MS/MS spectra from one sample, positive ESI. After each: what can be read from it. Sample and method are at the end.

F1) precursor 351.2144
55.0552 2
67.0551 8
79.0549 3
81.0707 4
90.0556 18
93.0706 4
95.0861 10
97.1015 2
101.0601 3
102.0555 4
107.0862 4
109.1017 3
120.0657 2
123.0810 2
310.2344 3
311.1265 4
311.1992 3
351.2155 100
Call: Ion formula probably C18H32NaO5+. The call may need more than this one scan. Observed at 1328 s.
Assigned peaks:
- m/z 351.2155 C18H32NaO5+ (precursor)
- m/z 123.0810 C8H11O+
- m/z 109.1017 C8H13+
- m/z 107.0862 C8H11+
- m/z 101.0601 C5H9O2+
- m/z 97.1015 C7H13+
- m/z 95.0861 C7H11+
- m/z 93.0706 C7H9+
- m/z 81.0707 C6H9+
- m/z 79.0549 C6H7+
- m/z 67.0551 C5H7+
- m/z 55.0552 C4H7+

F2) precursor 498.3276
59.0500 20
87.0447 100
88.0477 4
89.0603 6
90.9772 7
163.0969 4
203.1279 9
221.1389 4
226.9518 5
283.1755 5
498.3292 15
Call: Likely formula C23H44O10 ([M+NH4]+, ion C23H48NO10+). Observed at 1323 s.
Assigned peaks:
- m/z 498.3292 C23H48NO10+ (precursor)
- m/z 283.1755 C12H27O7+
- m/z 203.1279 C10H19O4+
- m/z 163.0969 C7H15O4+
- m/z 89.0603 C4H9O2+
- m/z 87.0447 C4H7O2+
- m/z 59.0500 C3H7O+
Chance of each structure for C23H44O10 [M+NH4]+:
- CC(COC(C)COC(C)COC(C)COC(C)COC(C)COC(C)COC=O)OC=O (in silico), p=17%
- none of these, p=83%

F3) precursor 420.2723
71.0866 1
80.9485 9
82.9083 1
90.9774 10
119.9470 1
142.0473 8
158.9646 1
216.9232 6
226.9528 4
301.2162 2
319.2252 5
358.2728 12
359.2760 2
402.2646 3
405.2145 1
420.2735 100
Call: Likely formula C22H39NO5 ([M+Na]+, ion C22H39NNaO5+). Observed at 1326 s.

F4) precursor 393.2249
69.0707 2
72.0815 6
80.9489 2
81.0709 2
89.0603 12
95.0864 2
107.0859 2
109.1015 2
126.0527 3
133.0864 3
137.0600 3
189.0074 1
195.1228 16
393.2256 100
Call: Ion formula probably C20H34NaO6+. The call may need more than this one scan. Observed at 1325 s.
Assigned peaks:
- m/z 393.2256 C20H34NaO6+ (precursor)
- m/z 195.1228 C8H19O5+
- m/z 137.0600 C8H9O2+
- m/z 133.0864 C6H13O3+
- m/z 109.1015 C8H13+
- m/z 107.0859 C8H11+
- m/z 95.0864 C7H11+
- m/z 89.0603 C4H9O2+
- m/z 81.0709 C6H9+
- m/z 69.0707 C5H9+

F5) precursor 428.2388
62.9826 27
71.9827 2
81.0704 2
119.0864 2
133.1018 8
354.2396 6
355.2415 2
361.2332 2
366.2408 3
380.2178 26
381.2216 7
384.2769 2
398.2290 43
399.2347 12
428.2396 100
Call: Precursor loses CH2O to 398.2290, C2H2O3 to 354.2396. Low-mass fragments fit 133.1018 C10H13+, 119.0864 C9H11+. No formula scored well. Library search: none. Observed at 1324 s.

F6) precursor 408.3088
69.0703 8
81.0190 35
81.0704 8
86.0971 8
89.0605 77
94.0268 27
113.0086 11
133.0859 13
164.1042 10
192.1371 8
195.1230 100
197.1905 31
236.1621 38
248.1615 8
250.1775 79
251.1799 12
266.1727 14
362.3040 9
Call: Ion formula probably C22H43NNaO4+. Observed at 1324 s.
Assigned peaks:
- m/z 362.3040 C21H41NNaO2+ (loss of CH2O2)
- m/z 197.1905 C13H25O+
- m/z 192.1371 C10H19NNaO+
- m/z 94.0268 C3H5NNaO+
- m/z 86.0971 C5H12N+
- m/z 81.0704 C6H9+
- m/z 81.0190 CH5O4+
- m/z 69.0703 C5H9+

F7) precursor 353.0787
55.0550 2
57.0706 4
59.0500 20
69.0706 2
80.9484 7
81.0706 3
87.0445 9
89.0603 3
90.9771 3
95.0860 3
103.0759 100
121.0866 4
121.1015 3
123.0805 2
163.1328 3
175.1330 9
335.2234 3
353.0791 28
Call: Likely Diethylene glycol dibenzoate, O=C(OCCOCCOC(=O)c1ccccc1)c1ccccc1 (C18H18O5, [M+K]+). This ion alone may not settle the call. Observed at 1322 s.
Assigned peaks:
- m/z 353.0791 C18H18KO5+ (precursor)
- m/z 103.0759 C5H11O2+
- m/z 87.0445 C4H7O2+
- m/z 59.0500 C3H7O+

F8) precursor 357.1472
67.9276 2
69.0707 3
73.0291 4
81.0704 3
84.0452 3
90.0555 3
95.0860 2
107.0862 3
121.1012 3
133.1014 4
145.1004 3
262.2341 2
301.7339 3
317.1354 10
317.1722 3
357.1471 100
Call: Low-mass fragments fit 133.1014 C10H13+, 121.1012 C9H13+, 107.0862 C8H11+, 95.0860 C7H11+, 90.0555 C3H8NO2+, 84.0452 C4H6NO+, 81.0704 C6H9+, 73.0291 C3H5O2+. Often a marker: 84.0452 (glutamate or glutamine fragment); isomers are possible. No formula scored well. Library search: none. Observed at 1329 s.

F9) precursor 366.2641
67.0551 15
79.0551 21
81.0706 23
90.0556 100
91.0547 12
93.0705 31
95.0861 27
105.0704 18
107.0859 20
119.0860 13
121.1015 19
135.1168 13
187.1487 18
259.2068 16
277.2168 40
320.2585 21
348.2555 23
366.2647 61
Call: A weak lead: FA 18:3;O amide of alanine, C21H35NO4, [M+H]+. Observed at 1319 s.
Assigned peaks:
- m/z 366.2647 C21H36NO4+ (precursor)
- m/z 348.2555 C21H34NO3+ (loss of H2O)
- m/z 277.2168 C18H29O2+ (loss of C3H7NO2)
- m/z 259.2068 C18H27O+
- m/z 187.1487 C14H19+
- m/z 135.1168 C10H15+
- m/z 121.1015 C9H13+
- m/z 119.0860 C9H11+
- m/z 107.0859 C8H11+
- m/z 105.0704 C8H9+
- m/z 95.0861 C7H11+
- m/z 93.0705 C7H9+
- m/z 91.0547 C7H7+
- m/z 90.0556 C3H8NO2+
- m/z 81.0706 C6H9+
- m/z 79.0551 C6H7+
- m/z 67.0551 C5H7+

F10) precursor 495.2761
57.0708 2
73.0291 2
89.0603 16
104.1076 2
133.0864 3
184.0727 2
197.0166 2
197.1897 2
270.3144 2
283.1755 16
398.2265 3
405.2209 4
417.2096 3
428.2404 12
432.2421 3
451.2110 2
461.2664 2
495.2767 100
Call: Low-mass fragments fit 133.0864 C6H13O3+, 104.1076 C5H14NO+, 89.0603 C4H9O2+, 73.0291 C3H5O2+. Often a marker: 133.0864 (polyethylene glycol unit), 89.0603 (polyethylene glycol unit); isomers are possible. No formula scored well. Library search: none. Observed at 1327 s.

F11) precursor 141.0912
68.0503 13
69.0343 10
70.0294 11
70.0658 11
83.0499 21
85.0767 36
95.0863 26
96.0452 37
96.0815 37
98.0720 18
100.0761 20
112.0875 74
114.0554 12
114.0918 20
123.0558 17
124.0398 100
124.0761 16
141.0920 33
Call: Precursor loses CH2O2 to 95.0863. Low-mass fragments fit 112.0875 C5H10N3+, 100.0761 C5H10NO+, 98.0720 C4H8N3+, 96.0815 C6H10N+, 96.0452 C5H6NO+, 95.0863 C7H11+, 85.0767 C4H9N2+, 83.0499 C5H7O+, 70.0658 C4H8N+, 70.0294 C3H4NO+, 69.0343 C4H5O+, 68.0503 C4H6N+. No formula scored well. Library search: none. Observed at 1321 s.

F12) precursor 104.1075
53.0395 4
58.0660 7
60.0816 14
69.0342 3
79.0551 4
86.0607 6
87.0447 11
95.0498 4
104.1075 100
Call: Best structure, with high confidence: Choline, C[N+](C)(C)CCO (C5H14NO, [M]+). Observed at 1330 s.

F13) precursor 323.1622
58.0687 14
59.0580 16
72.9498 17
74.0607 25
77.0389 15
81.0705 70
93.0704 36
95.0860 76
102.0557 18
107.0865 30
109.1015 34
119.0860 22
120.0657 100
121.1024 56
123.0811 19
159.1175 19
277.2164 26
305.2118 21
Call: Likely formula C16H28O4 ([M+K]+, ion C16H28KO4+). This ion alone may not settle the call. Observed at 1320 s.
Assigned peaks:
- m/z 159.1175 C12H15+
- m/z 123.0811 C8H11O+
- m/z 121.1024 C9H13+
- m/z 119.0860 C9H11+
- m/z 109.1015 C8H13+
- m/z 107.0865 C8H11+
- m/z 95.0860 C7H11+
- m/z 93.0704 C7H9+
- m/z 81.0705 C6H9+
- m/z 77.0389 C6H5+

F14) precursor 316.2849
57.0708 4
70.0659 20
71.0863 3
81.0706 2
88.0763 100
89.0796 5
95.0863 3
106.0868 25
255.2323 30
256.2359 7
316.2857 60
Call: Likely formula C18H37NO3 ([M+H]+, ion C18H38NO3+). Class: Fatty Acyls. Observed at 1329 s.
Assigned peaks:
- m/z 316.2857 C18H38NO3+ (precursor)
- m/z 255.2323 C16H31O2+ (loss of C2H7NO)
- m/z 106.0868 C4H12NO2+
- m/z 88.0763 C4H10NO+
- m/z 70.0659 C4H8N+
- m/z 57.0708 C4H9+
Chance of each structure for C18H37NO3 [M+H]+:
- N,N-bis(2-hydroxyethyl)tetradecanamide, CCCCCCCCCCCCCC(=O)N(CCO)CCO, p=30%
- none of these, p=70%

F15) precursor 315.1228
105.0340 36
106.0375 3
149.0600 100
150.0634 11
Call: Likely Diethylene glycol dibenzoate, O=C(OCCOCCOC(=O)c1ccccc1)c1ccccc1 (C18H18O5, [M+H]+). Observed at 1319 s.
Assigned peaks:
- m/z 149.0600 C9H9O2+
- m/z 105.0340 C7H5O+ benzoyl
Chance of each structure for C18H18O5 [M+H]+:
- Diethylene glycol dibenzoate, O=C(OCCOCCOC(=O)c1ccccc1)c1ccccc1, p=84%
- none of these, p=16%

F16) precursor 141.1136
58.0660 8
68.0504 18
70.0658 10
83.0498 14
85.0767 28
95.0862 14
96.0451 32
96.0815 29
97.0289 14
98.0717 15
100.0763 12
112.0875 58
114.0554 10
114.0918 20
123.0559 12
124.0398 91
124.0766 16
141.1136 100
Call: Likely formula C6H12N4 ([M+H]+, ion C6H13N4+). Observed at 1323 s.

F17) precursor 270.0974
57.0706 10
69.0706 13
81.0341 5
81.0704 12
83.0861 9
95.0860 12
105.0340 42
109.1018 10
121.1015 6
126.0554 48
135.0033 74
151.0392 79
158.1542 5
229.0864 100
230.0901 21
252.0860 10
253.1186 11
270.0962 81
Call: Low-mass fragments fit 151.0392 C8H7O3+, 126.0554 C6H8NO2+, 109.1018 C8H13+, 95.0860 C7H11+, 83.0861 C6H11+, 81.0704 C6H9+, 69.0706 C5H9+, 57.0706 C4H9+. No formula scored well. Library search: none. Observed at 1322 s.

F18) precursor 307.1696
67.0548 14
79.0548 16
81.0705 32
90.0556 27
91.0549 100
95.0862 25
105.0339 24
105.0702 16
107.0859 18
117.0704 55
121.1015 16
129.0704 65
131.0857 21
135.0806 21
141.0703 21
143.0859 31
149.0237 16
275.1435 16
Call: Ion formula probably C21H23O2+. Observed at 1330 s.
Assigned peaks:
- m/z 275.1435 C20H19O+ (loss of CH4O)
- m/z 143.0859 C11H11+
- m/z 141.0703 C11H9+
- m/z 135.0806 C9H11O+
- m/z 131.0857 C10H11+
- m/z 129.0704 C10H9+
- m/z 121.1015 C9H13+
- m/z 117.0704 C9H9+
- m/z 107.0859 C8H11+
- m/z 105.0702 C8H9+
- m/z 105.0339 C7H5O+
- m/z 95.0862 C7H11+
- m/z 91.0549 C7H7+
- m/z 81.0705 C6H9+
- m/z 79.0548 C6H7+
- m/z 67.0548 C5H7+

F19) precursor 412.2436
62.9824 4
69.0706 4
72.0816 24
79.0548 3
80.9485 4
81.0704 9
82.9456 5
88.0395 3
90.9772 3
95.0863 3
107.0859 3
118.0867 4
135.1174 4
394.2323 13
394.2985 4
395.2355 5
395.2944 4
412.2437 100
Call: Low-mass fragments fit 135.1174 C10H15+, 118.0867 C5H12NO2+, 107.0859 C8H11+, 95.0863 C7H11+, 88.0395 C3H6NO2+, 81.0704 C6H9+, 79.0548 C6H7+, 72.0816 C4H10N+, 69.0706 C5H9+. No formula scored well. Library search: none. Observed at 1326 s.

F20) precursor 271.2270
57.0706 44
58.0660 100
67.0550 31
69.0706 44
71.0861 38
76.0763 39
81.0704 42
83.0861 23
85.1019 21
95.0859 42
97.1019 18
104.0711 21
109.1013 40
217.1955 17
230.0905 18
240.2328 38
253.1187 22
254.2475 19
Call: Ion formula probably C16H31O3+. Observed at 1323 s.
Assigned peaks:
- m/z 217.1955 C16H25+ (loss of 3 H2O)
- m/z 109.1013 C8H13+
- m/z 97.1019 C7H13+
- m/z 95.0859 C7H11+
- m/z 85.1019 C6H13+
- m/z 83.0861 C6H11+
- m/z 81.0704 C6H9+
- m/z 71.0861 C5H11+
- m/z 69.0706 C5H9+
- m/z 67.0550 C5H7+
- m/z 57.0706 C4H9+

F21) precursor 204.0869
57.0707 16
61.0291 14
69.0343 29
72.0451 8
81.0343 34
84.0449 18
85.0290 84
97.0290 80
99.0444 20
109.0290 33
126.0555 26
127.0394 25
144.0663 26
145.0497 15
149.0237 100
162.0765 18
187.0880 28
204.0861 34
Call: The ion is C8H14NO5+. Observed at 1321 s.
Assigned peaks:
- m/z 204.0861 C8H14NO5+ (precursor)
- m/z 162.0765 C6H12NO4+ (loss of C2H2O)
- m/z 145.0497 C6H9O4+ (loss of C2H5NO)
- m/z 144.0663 C6H10NO3+ (loss of C2H4O2)
- m/z 127.0394 C6H7O3+ (loss of C2H7NO2)
- m/z 126.0555 C6H8NO2+ (loss of C2H6O3)
- m/z 109.0290 C6H5O2+ (loss of C2H9NO3)
- m/z 99.0444 C5H7O2+
- m/z 97.0290 C5H5O2+
- m/z 85.0290 C4H5O2+
- m/z 84.0449 C4H6NO+
- m/z 81.0343 C5H5O+
- m/z 72.0451 C3H6NO+
- m/z 69.0343 C4H5O+
- m/z 61.0291 C2H5O2+
- m/z 57.0707 C4H9+

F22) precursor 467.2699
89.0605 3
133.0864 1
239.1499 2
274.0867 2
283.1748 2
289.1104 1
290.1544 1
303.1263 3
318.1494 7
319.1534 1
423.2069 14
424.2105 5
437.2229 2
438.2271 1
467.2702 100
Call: Likely formula C31H34N2O2 ([M+H]+, ion C31H35N2O2+). Observed at 1319 s.

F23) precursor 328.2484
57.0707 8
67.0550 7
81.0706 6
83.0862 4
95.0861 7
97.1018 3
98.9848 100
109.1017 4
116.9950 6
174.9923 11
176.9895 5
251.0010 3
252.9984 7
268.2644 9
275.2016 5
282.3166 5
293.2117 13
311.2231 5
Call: Likely formula C18H30O4 ([M+NH4]+, ion C18H34NO4+). Much of the strong signal is not assigned to this ion. Observed at 1330 s.

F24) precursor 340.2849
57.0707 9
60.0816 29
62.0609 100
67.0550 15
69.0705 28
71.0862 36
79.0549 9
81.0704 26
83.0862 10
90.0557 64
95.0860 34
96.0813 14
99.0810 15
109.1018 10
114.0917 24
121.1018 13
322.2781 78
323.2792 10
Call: Low-mass fragments fit 121.1018 C9H13+, 114.0917 C6H12NO+, 109.1018 C8H13+, 99.0810 C6H11O+, 96.0813 C6H10N+, 95.0860 C7H11+, 90.0557 C3H8NO2+, 83.0862 C6H11+, 81.0704 C6H9+, 79.0549 C6H7+, 71.0862 C5H11+, 69.0705 C5H9+, 67.0550 C5H7+. No formula scored well. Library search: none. Observed at 1329 s.

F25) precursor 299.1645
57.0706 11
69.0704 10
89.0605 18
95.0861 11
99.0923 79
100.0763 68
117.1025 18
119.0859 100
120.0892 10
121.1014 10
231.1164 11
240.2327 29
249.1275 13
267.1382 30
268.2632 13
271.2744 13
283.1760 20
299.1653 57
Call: Ion formula probably C19H23O3+. The call may need more than this one scan. Observed at 1321 s.

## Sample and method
Sample origin: Cyrtopodium glutiniferum
MS platform: Q Exactive Plus
Study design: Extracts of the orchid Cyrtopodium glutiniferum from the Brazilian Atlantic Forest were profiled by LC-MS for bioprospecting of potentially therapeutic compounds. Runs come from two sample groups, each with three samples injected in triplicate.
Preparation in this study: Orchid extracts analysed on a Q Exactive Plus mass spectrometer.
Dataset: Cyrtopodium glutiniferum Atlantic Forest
